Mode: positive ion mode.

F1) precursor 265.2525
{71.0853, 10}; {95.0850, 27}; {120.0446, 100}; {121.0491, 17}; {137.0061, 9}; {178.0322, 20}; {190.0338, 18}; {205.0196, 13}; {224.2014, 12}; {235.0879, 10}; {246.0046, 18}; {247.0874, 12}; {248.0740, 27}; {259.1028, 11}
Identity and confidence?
Ion formula C18H33O+; adduct and structure open. A better scan would help confirm this. Some main peaks are unassigned, so the spectrum may be mixed. RT = 1831 s

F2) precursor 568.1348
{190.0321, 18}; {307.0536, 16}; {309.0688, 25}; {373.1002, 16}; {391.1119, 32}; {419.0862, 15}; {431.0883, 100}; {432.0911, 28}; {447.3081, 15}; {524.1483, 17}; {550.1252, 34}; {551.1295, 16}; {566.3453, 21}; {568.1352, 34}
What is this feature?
Mass differences fit H2O to 550.1252. Formula candidates: C20H31N3O12PS+ 0.16. RT = 1794 s

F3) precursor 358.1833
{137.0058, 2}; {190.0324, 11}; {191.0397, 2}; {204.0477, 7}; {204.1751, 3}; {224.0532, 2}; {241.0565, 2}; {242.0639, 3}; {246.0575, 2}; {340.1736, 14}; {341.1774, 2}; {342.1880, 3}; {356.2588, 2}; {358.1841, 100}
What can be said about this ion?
Mass differences fit H2O to 340.1736. Formula candidates: C15H29NNaO7+ 0.72; C21H28NO2S+ 0.27. Top candidate: [M+Na]+ of C15H29NO7. Under C15H29NNaO7+: fragment formulas: 340.1736 C15H27NNaO6+, 242.0639 C8H13NNaO6+, 204.1751 C14H22N+, 204.0477 C5H11NNaO6+. RT = 1905 s

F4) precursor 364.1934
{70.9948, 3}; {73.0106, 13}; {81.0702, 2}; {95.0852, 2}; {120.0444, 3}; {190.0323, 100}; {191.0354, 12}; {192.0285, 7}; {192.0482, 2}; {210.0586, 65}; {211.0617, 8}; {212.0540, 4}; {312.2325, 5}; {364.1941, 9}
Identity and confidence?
Formula candidates: C20H30NO3S+ 0.37. RT = 1873 s

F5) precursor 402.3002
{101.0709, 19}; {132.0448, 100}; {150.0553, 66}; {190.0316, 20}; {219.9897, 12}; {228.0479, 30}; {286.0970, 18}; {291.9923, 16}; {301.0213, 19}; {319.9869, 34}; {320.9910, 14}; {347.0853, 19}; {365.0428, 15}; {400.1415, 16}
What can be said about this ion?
Tentative composition C25H40NO3+. Some main peaks are unassigned, so the spectrum may be mixed. RT = 1898 s

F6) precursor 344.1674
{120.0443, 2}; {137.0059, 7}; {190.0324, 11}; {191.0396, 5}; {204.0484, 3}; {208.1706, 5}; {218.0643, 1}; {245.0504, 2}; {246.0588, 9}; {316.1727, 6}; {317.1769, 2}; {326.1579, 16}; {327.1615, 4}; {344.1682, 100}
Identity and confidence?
Mass differences fit H2O to 326.1579, CO to 316.1727. Formula candidates: C14H27NNaO7+ 0.61; C20H26NO2S+ 0.37. Top candidate: [M+Na]+ of C14H27NO7. Under C14H27NNaO7+: main product ions: 326.1579 C14H25NNaO6+, 316.1727 C13H27NNaO6+, 246.0588 C7H13NNaO7+, 218.0643 C6H13NNaO6+, 208.1706 C13H22NO+, 204.0484 C5H11NNaO6+, 120.0443 C7H6NO+. RT = 1872 s

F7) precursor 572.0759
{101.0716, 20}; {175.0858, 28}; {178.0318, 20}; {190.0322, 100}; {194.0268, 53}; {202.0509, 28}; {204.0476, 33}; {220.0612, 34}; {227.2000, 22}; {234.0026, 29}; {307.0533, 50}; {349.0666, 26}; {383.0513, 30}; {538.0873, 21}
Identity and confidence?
Small ions: 101.0716 C4H9N2O+. RT = 1880 s

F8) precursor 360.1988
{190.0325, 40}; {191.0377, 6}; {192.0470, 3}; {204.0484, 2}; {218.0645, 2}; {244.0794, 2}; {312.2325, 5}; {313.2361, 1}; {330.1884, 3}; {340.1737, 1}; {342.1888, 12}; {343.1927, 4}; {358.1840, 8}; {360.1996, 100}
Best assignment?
Mass differences fit H2O to 342.1888. Formula candidates: C15H31NNaO7+ 0.71; C21H30NO2S+ 0.28. Top candidate: [M+Na]+ of C15H31NO7. Under C15H31NNaO7+: main product ions: 342.1888 C15H29NNaO6+, 330.1884 C14H29NNaO6+, 218.0645 C6H13NNaO6+, 204.0484 C5H11NNaO6+. RT = 1913 s

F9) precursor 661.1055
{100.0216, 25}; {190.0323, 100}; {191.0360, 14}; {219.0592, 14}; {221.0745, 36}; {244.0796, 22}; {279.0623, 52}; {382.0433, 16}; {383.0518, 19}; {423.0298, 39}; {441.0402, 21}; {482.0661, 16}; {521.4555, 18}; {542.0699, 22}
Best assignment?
Formula candidates: C33H22N2NaO12+ 0.38. RT = 1845 s

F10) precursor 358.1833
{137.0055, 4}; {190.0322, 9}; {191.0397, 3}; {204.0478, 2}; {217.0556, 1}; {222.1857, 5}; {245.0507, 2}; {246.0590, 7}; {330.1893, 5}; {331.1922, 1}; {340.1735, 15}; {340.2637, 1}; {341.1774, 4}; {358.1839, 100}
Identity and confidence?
Ion C21H28NO2S+, likely [M+H]+ of C21H27NO2S; structure open. (p = 0.79). RT = 1938 s.
Fragment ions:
  137.0055 C7H5OS+
  191.0397 C10H9NOS+•
  204.0478 C11H10NOS+ (loss of C10H18O)
  222.1857 C14H24NO+ (loss of C7H4OS)
  245.0507 C13H11NO2S+•
  246.0590 C13H12NO2S+ (loss of C8H16)
  330.1893 C20H28NOS+ (loss of CO)
  340.1735 C21H26NOS+ (loss of H2O)
  358.1839 C21H28NO2S+ (precursor)

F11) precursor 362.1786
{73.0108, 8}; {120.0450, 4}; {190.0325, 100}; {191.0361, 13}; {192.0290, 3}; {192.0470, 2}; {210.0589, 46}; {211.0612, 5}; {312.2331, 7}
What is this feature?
Formula candidates: C20H28NO3S+ 0.18. RT = 1874 s

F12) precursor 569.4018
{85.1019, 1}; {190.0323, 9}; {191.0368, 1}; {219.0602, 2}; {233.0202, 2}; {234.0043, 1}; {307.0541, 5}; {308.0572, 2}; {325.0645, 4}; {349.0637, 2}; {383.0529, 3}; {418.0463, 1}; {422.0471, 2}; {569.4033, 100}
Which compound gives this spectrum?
Small ions: 85.1019 C6H13+. RT = 1896 s

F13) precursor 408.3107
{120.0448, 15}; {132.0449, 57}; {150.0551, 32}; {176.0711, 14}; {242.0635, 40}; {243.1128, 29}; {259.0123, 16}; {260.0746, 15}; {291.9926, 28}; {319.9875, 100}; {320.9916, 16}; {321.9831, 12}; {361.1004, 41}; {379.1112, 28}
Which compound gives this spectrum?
Ion C24H42NO4+, likely [M+H]+ of C24H41NO4; structure open. Some main peaks are unassigned, so the spectrum may be mixed. RT = 1909 s

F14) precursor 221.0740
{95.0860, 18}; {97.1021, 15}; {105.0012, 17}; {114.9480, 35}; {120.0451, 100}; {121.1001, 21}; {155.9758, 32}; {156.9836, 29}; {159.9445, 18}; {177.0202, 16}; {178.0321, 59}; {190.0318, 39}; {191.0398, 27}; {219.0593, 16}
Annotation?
Tentative composition C11H13N2OS+. (p = 0.60). RT = 1827 s.
Fragment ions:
  95.0860 C7H11+ (loss of C4H2N2OS)
  120.0451 C7H6NO+ (loss of C4H7NS)
  178.0321 C9H8NOS+ (loss of C2H5N)
  191.0398 C10H9NOS+•

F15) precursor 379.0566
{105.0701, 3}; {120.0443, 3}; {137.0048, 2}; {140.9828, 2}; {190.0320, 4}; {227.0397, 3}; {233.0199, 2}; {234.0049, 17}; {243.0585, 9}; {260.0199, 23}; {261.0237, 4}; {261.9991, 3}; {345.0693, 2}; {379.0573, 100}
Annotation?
Ion C20H15N2O2S2+, likely [M+H]+ of C20H14N2O2S2; structure open. (p = 0.76). RT = 1806 s.
Fragment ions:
  105.0701 C8H9+
  120.0443 C7H6NO+
  137.0048 C7H5OS+
  140.9828 C6H5S2+
  227.0397 C13H9NOS+•
  233.0199 C11H9N2S2+ (loss of C9H6O2)
  234.0049 C11H8NOS2+ (loss of C9H7NO)
  243.0585 C13H11N2OS+ (loss of C7H4OS)
  260.0199 C13H10NOS2+ (loss of C7H5NO)
  261.9991 C12H8NO2S2+ (loss of C8H7N)
  345.0693 C20H13N2O2S+ (loss of H2S)
  379.0573 C20H15N2O2S2+ (precursor)

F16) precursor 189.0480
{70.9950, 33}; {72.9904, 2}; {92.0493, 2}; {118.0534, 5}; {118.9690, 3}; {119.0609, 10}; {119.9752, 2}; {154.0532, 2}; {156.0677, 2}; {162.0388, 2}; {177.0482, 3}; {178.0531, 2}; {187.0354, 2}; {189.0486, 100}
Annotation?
Tentative composition C10H9N2S+. (p = 0.60). RT = 1859 s.
Fragment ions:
  70.9950 C3H3S+ (loss of C7H6N2)
  92.0493 C6H6N+ (loss of C4H3NS)
  118.0534 C7H6N2+•
  119.0609 C7H7N2+ (loss of C3H2S)
  189.0486 C10H9N2S+ (precursor)

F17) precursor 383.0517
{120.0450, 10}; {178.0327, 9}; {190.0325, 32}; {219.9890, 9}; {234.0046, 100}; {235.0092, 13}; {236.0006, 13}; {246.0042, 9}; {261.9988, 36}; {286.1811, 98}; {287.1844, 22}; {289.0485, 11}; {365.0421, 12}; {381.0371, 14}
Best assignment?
Ion C19H15N2O3S2+, likely [M+H]+ of C19H14N2O3S2; structure open. (p = 0.86). RT = 1896 s.
Fragment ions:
  120.0450 C7H6NO+
  178.0327 C9H8NOS+
  219.9890 C10H6NOS2+ (loss of C9H9NO2)
  234.0046 C11H8NOS2+ (loss of C8H7NO2)
  246.0042 C12H8NOS2+ (loss of C7H7NO2)
  261.9988 C12H8NO2S2+ (loss of C7H7NO)
  365.0421 C19H13N2O2S2+ (loss of H2O)

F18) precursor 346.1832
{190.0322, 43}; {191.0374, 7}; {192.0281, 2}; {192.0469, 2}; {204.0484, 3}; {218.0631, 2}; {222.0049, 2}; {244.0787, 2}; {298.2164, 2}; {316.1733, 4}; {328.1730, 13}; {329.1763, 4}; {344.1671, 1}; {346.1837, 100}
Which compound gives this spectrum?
Ion C20H28NO2S+, likely [M+H]+ of C20H27NO2S; structure open. (p = 0.77). RT = 1850 s.
Fragment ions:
  204.0484 C11H10NOS+ (loss of C9H18O)
  218.0631 C12H12NOS+ (loss of C8H16O)
  298.2164 C20H28NO+ (loss of OS)
  316.1733 C19H26NOS+ (loss of CH2O)
  328.1730 C20H26NOS+ (loss of H2O)
  346.1837 C20H28NO2S+ (precursor)

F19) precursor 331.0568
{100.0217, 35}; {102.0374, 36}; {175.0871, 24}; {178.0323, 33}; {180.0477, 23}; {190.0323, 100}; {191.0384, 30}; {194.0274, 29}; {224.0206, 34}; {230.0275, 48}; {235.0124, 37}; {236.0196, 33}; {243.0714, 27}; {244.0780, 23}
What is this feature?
Formula candidates: C10H16N2NaO7S+ 0.44; C16H15N2O2S2+ 0.16. RT = 1848 s

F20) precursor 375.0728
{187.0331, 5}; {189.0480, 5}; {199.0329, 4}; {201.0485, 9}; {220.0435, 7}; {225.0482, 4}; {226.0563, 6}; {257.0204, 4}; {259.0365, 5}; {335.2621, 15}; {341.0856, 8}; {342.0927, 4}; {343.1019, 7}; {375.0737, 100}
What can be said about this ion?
Mass differences fit H2S to 341.0856. RT = 1860 s

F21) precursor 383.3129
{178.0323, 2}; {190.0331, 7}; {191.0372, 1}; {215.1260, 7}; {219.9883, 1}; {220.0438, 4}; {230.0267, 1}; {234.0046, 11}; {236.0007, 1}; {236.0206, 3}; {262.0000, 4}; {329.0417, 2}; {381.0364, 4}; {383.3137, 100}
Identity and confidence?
No confident match or formula. RT = 1912 s

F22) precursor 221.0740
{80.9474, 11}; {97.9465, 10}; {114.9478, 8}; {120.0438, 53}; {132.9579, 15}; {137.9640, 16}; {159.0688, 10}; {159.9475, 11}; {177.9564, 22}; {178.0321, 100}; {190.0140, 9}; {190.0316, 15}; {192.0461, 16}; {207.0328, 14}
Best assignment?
Unassigned. RT = 1848 s

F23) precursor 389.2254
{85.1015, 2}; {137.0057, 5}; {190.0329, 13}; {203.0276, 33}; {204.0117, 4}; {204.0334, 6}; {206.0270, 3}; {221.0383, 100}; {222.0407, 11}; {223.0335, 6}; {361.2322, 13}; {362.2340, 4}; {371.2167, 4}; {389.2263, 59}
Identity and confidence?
Tentative composition C22H33N2O2S+. (p = 0.53). RT = 1935 s.
Fragment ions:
  137.0057 C7H5OS+
  203.0276 C10H7N2OS+ (loss of C12H26O)
  221.0383 C10H9N2O2S+ (loss of C12H24)
  361.2322 C21H33N2OS+ (loss of CO)
  371.2167 C22H31N2OS+ (loss of H2O)
  389.2263 C22H33N2O2S+ (precursor)

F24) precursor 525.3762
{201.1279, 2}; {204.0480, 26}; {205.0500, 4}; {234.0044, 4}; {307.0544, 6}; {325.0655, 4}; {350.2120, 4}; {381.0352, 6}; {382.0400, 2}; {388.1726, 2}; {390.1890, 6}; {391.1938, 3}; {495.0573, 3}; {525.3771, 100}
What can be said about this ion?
No annotation. RT = 1901 s

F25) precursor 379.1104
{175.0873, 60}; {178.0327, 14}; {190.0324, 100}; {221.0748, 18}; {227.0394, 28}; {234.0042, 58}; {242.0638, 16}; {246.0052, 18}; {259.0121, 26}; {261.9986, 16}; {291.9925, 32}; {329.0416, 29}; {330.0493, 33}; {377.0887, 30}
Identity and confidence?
Reads as iron adduct ion (FeC14H29NO5S+). (p = 0.71). RT = 1865 s

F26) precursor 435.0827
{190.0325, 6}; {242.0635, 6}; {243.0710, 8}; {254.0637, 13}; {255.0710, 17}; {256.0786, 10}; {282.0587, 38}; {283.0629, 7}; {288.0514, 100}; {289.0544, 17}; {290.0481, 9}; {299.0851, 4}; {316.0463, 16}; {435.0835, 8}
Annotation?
Formula candidates: C17H20N2NaO8S+ 0.08. RT = 1834 s

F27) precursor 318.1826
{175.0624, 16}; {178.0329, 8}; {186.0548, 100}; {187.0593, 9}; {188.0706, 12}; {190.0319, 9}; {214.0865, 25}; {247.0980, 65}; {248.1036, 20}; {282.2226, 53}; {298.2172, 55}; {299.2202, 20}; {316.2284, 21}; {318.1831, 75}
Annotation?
Tentative composition C20H25NNaO+. Another ion of the same compound would help confirm this. Some main peaks are unassigned, so the spectrum may be mixed. RT = 1822 s

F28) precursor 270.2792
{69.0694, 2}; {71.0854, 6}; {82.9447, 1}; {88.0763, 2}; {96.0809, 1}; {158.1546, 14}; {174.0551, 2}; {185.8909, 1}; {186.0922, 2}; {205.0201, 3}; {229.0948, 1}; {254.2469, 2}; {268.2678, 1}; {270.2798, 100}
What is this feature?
Tentative composition C17H36NO+. (p = 0.84). RT = 1899 s.
Structure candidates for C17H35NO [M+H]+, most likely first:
  Capsi-amide, CC(=O)NCCCCCCCCCCCCC(C)C (9%)
  7-methyl-N-octyloctanamide, CCCCCCCCNC(=O)CCCCCC(C)C (5%)
  none of these (86%)
Fragment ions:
  69.0694 C5H9+
  71.0854 C5H11+ (loss of C12H25NO)
  88.0763 C4H10NO+ (loss of C13H26)
  96.0809 C6H10N+ (loss of C11H26O)
  158.1546 C9H20NO+ (loss of C8H16)
  270.2798 C17H36NO+ (precursor)

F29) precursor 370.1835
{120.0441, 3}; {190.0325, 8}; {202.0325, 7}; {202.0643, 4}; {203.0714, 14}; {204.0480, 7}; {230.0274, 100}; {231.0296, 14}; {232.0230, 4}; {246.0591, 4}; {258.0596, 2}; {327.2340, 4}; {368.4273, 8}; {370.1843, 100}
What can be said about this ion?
Tentative composition C22H28NO2S+. (p = 0.60). RT = 1876 s.
Fragment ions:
  202.0325 C11H8NOS+ (loss of C11H20O)
  204.0480 C11H10NOS+ (loss of C11H18O)
  230.0274 C12H8NO2S+ (loss of C10H20)
  246.0591 C13H12NO2S+ (loss of C9H16)
  370.1843 C22H28NO2S+ (precursor)

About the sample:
Sample origin: Pseudomonas aeruginosa
Acquired on: maXis
Preparation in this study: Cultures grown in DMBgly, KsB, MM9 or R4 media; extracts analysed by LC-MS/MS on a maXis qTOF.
Strain: TUEPA
Medium: DMBgly
Data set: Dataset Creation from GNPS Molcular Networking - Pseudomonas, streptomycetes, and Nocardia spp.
